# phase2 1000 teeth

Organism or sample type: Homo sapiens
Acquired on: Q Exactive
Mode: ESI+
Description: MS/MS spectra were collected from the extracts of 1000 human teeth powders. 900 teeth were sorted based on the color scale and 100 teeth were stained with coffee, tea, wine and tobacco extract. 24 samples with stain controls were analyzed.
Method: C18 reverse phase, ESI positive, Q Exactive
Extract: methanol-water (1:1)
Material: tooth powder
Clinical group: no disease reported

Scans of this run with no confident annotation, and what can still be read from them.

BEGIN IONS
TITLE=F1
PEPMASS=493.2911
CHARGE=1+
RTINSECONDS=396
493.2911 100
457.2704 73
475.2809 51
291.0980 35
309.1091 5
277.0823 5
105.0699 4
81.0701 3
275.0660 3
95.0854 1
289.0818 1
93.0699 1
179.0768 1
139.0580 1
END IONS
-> Mass differences fit H2O to 475.2809, 2 H2O to 457.2704. Low-mass fragments fit 105.0699 C8H9+. No confident formula. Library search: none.

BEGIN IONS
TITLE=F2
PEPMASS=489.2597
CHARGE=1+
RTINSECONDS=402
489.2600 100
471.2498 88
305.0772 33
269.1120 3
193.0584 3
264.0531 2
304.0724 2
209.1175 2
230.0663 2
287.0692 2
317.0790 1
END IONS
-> Mass differences fit H2O to 471.2498. No confident formula. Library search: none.

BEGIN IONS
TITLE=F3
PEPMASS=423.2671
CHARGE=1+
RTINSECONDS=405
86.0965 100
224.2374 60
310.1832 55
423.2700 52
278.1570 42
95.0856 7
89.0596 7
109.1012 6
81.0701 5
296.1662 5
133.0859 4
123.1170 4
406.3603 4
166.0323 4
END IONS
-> Candidate ion formulas, none certain: C23H39N2O3S+ (score 0.72, explains 93%). If right, neutral C23H38N2O3S, [M+H]+. Assuming C23H39N2O3S+: main product ions: 310.1832 C17H28NO2S+, 296.1662 C16H26NO2S+, 278.1570 C16H24NOS+, 224.2374 C15H30N+, 123.1170 C9H15+, 109.1012 C8H13+, 95.0856 C7H11+, 86.0965 C5H12N+, 81.0701 C6H9+. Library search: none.

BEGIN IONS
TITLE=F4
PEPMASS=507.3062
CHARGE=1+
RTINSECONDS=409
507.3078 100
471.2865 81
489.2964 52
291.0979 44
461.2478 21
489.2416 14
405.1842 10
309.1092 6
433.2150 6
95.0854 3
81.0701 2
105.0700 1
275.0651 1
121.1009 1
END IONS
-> Mass differences fit H2O to 489.2964, 2 H2O to 471.2865. Candidate ion formulas, none certain: C27H43N2O7+ (score 0.64, explains 64%); C30H44NaO5+ (score 0.16, explains 60%). If right, neutral C27H42N2O7, [M+H]+. Assuming C27H43N2O7+: fragment formulas: 489.2964 C27H41N2O6+, 471.2865 C27H39N2O5+, 309.1092 C14H17N2O6+, 291.0979 C14H15N2O5+, 95.0854 C7H11+. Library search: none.

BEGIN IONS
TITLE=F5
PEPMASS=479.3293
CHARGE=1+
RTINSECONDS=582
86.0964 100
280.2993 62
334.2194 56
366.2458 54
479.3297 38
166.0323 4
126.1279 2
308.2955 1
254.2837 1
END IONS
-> Candidate ion formulas, none certain: C27H47N2O3S+ (score 0.83, explains 100%). If right, neutral C27H46N2O3S, [M+H]+. Assuming C27H47N2O3S+: main product ions: 366.2458 C21H36NO2S+, 334.2194 C20H32NOS+, 280.2993 C19H38N+, 86.0964 C5H12N+. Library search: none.
